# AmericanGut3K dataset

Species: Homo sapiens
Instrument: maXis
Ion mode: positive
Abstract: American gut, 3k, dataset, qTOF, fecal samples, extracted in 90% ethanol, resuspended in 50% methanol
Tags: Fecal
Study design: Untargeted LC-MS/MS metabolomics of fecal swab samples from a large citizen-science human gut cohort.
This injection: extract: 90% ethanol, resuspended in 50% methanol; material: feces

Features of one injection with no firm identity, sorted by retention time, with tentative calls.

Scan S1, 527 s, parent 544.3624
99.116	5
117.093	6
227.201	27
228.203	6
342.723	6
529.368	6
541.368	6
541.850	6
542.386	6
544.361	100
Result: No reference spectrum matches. No confident formula. Fragments with one fitting formula: 99.116 C7H15+.

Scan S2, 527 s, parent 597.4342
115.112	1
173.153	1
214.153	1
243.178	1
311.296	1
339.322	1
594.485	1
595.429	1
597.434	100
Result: Ion formula probably C32H62NaO8+. This ion alone may not settle the call.

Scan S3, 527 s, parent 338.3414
81.071	4
83.085	7	C6H11+
95.085	6	C7H11+
100.075	5	C5H10NO+
109.102	4
114.091	5	C6H12NO+
303.301	9
321.316	18	C22H41O+ (loss of NH3)
322.319	7
338.342	100	precursor
Result: A weak lead: FA 22:1 amide, C22H43NO, [M+H]+.
